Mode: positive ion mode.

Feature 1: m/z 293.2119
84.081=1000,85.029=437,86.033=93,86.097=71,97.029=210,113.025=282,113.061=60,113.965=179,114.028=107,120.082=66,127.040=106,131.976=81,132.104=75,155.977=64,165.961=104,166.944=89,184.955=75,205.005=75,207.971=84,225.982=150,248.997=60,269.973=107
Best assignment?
Low-mass fragments fit 85.029 C4H5O2+, 84.081 C5H10N+. Often a marker: 84.081 (lysine or pipecolate immonium); isomers are possible. It comes off at 30 s.

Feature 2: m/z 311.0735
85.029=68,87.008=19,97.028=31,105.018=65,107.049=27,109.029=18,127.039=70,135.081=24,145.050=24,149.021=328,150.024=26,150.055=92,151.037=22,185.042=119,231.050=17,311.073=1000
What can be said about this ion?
Tentative composition C12H16NaO8+. May be an in-source fragment. (p = 0.51). It comes off at 32 s.
Peaks: 311.073: precursor | 231.050: C9H11O7+ (loss of C3H5NaO) | 185.042: C6H10NaO5+ (loss of C6H6O3) | 151.037: C6H8NaO3+ (loss of C6H8O5) | 149.021: C6H6NaO3+ (loss of C6H10O5) | 145.050: C6H9O4+ (loss of C6H7NaO4) | 135.081: C9H11O+ (loss of C3H5NaO7) | 127.039: C6H7O3+ (loss of C6H9NaO5) | 109.029: C6H5O2+ | 107.049: C7H7O+ | 105.018: C3H5O4+ | 97.028: C5H5O2+ | 87.008: C3H3O3+ | 85.029: C4H5O2+

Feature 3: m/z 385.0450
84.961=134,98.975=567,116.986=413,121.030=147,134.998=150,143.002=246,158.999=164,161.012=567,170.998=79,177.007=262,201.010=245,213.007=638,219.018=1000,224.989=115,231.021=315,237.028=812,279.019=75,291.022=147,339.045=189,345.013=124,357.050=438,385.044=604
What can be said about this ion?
Reads as metal adduct ion. (p = 0.56). It comes off at 33 s.

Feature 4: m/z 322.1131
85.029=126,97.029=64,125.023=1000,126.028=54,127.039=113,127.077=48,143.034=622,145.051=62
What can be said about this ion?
Low-mass fragments fit 145.051 C7H5N4+, 143.034 C6H7O4+, 127.039 C6H7O3+, 125.023 C6H5O3+. It comes off at 33 s.

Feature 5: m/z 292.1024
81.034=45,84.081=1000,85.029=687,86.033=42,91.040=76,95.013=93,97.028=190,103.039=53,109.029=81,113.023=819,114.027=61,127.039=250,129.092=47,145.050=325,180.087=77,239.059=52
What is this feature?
Tentative composition C11H18NO8+. (p = 0.83). It comes off at 34 s.
Peaks: 180.087: C6H14NO5+ (loss of C5H4O3) | 145.050: C6H9O4+ (loss of C5H9NO4) | 127.039: C6H7O3+ (loss of C5H11NO5) | 113.023: C5H5O3+ (loss of C6H13NO5) | 109.029: C6H5O2+ (loss of C5H13NO6) | 103.039: C4H7O3+ (loss of C7H11NO5) | 97.028: C5H5O2+ (loss of C6H13NO6) | 95.013: C5H3O2+ (loss of C6H15NO6) | 91.040: C3H7O3+ | 85.029: C4H5O2+ | 81.034: C5H5O+

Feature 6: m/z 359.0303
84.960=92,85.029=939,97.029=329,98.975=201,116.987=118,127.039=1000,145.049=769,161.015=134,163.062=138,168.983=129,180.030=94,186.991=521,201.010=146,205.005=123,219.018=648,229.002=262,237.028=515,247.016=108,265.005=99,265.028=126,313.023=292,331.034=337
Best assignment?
Low-mass fragments fit 145.049 C6H9O4+, 127.039 C6H7O3+, 85.029 C4H5O2+. It comes off at 34 s.

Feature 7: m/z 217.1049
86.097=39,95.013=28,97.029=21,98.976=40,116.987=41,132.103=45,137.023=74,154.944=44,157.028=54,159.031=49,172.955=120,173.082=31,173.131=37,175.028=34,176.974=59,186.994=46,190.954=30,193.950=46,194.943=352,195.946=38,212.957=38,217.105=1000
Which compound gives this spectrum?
Reads as inorganic or metal-containing ion. This scan alone may not settle the call. (p = 0.78). It comes off at 34 s.

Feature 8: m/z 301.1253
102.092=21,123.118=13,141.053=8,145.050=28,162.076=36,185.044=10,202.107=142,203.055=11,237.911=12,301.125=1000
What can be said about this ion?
Low-mass fragments fit 162.076 C6H12NO4+, 145.050 C6H9O4+, 102.092 C5H12NO+. It comes off at 35 s.

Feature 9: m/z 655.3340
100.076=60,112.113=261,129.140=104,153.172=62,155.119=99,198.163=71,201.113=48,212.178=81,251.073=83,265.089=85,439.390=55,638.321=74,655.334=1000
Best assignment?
Ion formula C34H47N4O9+; adduct and structure open. This scan alone may not settle the call. It comes off at 35 s.

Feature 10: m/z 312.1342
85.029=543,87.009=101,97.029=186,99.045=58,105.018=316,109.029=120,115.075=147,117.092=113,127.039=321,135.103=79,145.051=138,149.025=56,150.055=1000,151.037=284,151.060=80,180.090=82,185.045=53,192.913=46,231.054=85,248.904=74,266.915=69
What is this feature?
Low-mass fragments fit 145.051 C7H5N4+, 127.039 C6H7O3+, 115.075 C6H11O2+, 109.029 C6H5O2+, 105.018 C3H5O4+, 97.029 C5H5O2+, 85.029 C4H5O2+. Formula candidates: C17H18N3O3+ (score 0.14, explains 43%). It comes off at 36 s.

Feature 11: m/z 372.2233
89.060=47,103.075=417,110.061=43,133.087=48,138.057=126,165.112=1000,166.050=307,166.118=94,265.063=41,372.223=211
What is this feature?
Low-mass fragments fit 165.112 C7H17O4+, 103.075 C5H11O2+. It comes off at 36 s.

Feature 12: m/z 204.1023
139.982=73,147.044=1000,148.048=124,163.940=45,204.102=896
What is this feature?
Tentative composition C12H14NO2+. (p = 0.82). It comes off at 36 s.
Peaks: 204.102: precursor | 147.044: C9H7O2+ (loss of C3H7N)

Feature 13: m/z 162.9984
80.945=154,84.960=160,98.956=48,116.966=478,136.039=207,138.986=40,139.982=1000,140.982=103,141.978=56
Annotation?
Reads as inorganic or metal-containing ion. (p = 0.80). It comes off at 37 s.

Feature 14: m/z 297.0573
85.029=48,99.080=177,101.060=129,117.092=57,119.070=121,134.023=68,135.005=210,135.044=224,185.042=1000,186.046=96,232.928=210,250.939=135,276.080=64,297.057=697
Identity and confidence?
C11H14NaO8+; most likely C11H14O8 as [M+Na]+. No structure assigned. (p = 0.78). It comes off at 38 s.
Peaks: 297.057: precursor | 185.042: C6H10NaO5+ (loss of C5H4O3) | 135.044: C8H7O2+ (loss of C3H7NaO6) | 135.005: C5H4NaO3+ (loss of C6H10O5) | 119.070: C5H11O3+ (loss of C6H3NaO5) | 101.060: C5H9O2+ (loss of C6H5NaO6) | 99.080: C6H11O+ (loss of C5H3NaO7) | 85.029: C4H5O2+
Candidates for C11H14O8 [M+Na]+, with the chance of each: O=C(OC1OC(CO)C(O)C(O)C1O)c1ccco1 (in silico) (11%) | Erigeroside, O=c1ccocc1OC1OC(CO)C(O)C(O)C1O (5%) | something else (84%)

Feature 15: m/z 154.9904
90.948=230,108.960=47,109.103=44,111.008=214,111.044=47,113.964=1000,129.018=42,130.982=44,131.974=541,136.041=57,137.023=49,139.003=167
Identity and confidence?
Reads as inorganic or metal-containing ion. (p = 0.80). It comes off at 38 s.

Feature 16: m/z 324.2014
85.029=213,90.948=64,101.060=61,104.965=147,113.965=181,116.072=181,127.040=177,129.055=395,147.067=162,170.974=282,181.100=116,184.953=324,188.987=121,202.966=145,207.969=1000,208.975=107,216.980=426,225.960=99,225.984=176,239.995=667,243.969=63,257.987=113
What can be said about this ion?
Ion formula C13H27N5NaO3+; adduct and structure open. Another ion of the same compound would help confirm this. Some main peaks are unassigned, so the spectrum may be mixed. It comes off at 39 s.

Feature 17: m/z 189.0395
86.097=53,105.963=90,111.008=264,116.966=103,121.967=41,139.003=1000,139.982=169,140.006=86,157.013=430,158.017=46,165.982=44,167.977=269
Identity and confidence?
C7H9O6+; most likely C7H8O6 as [M+H]+. No structure assigned. This scan alone may not settle the call. (p = 0.90). It comes off at 39 s.
Peaks: 157.013: C6H5O5+ (loss of CH4O) | 111.008: C5H3O3+ (loss of C2H6O3)
Candidates for C7H8O6 [M+H]+, with the chance of each: 2-(2-methoxy-2-oxoethylidene)butanedioic acid, COC(=O)C=C(CC(=O)O)C(=O)O (23%) | 3-(methoxycarbonyl)pent-2-enedioic acid, COC(=O)C(=CC(=O)O)CC(=O)O (12%) | something else (65%)

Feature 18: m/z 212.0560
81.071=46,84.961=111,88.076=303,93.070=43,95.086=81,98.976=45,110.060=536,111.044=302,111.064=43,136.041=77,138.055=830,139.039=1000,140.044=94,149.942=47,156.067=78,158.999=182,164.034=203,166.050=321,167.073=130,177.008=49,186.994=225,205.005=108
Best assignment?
[M+H]+ of C9H9NO5, probably DIMBOA, COc1ccc2c(c1)OC(O)C(=O)N2O. (p = 0.70). It comes off at 39 s.
Peaks: 166.050: C8H8NO3+ (loss of CH2O2) | 164.034: C8H6NO3+ (loss of CH4O2) | 139.039: C7H7O3+ (loss of C2H3NO2) | 138.055: C7H8NO2+ (loss of C2H2O3) | 111.044: C6H7O2+ (loss of C3H3NO3) | 110.060: C6H8NO+ (loss of C3H2O4) | 93.070: C7H9+ (loss of C2HNO5) | 81.071: C6H9+ (loss of C3HNO5)
Candidates for C9H9NO5 [M+H]+, with the chance of each: DIMBOA, COc1ccc2c(c1)OC(O)C(=O)N2O (70%) | 2,5-dihydroxy-7-methoxy-4H-1,4-benzoxazin-3-one, COc1cc(O)c2c(c1)OC(O)C(=O)N2 (3%) | something else (27%)

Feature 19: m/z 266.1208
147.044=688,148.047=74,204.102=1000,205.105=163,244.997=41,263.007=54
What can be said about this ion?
C14H20NO2S+; most likely C14H20NO2S as [M]+. No structure assigned. (p = 0.86). It comes off at 39 s.
Peaks: 204.102: C12H14NO2+ (loss of C2H6S) | 147.044: C9H7O2+ (loss of C5H13NS)
Candidates for C14H20NO2S [M]+, with the chance of each: C[S+](C)CCCNC(=O)C=Cc1ccc(O)cc1 (in silico) (24%) | something else (76%)

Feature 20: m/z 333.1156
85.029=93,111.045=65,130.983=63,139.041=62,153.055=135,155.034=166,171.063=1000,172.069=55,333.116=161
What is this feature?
C12H22NaO9+; most likely C12H22O9 as [M+Na]+. No structure assigned. (p = 0.80). It comes off at 40 s.
Peaks: 333.116: precursor | 171.063: C6H12NaO4+ (loss of C6H10O5) | 155.034: C7H7O4+ (loss of C5H15NaO5) | 153.055: C8H9O3+ (loss of C4H13NaO6) | 85.029: C4H5O2+

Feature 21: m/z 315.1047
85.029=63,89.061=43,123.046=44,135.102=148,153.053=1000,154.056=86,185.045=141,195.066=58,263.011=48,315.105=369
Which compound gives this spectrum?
Tentative composition C12H20NaO8+. This scan alone may not settle the call. (p = 0.70). It comes off at 41 s.
Peaks: 315.105: precursor | 195.066: C10H11O4+ (loss of C2H9NaO4) | 185.045: C8H9O5+ (loss of C4H11NaO3) | 153.053: C6H10NaO3+ (loss of C6H10O5) | 135.102: C6H15O3+ (loss of C6H5NaO5) | 89.061: C4H9O2+ | 85.029: C4H5O2+

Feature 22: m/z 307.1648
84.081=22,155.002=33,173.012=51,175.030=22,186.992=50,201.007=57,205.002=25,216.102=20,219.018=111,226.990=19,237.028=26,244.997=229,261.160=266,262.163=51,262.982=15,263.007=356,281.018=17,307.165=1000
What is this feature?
Probably not a sample metabolite as such: calcium adduct ion, CaC10H27N4O4+. (p = 0.60). It comes off at 41 s.

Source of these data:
Sample origin: Zea mays
Instrument: Q-Exactive
Preparation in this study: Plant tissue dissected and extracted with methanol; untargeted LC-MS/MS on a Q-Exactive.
Material: corn plant tissue
Treatment: untreated control
Extract: methanol
Data set: Corn-Bacillus Interaction V
Tags: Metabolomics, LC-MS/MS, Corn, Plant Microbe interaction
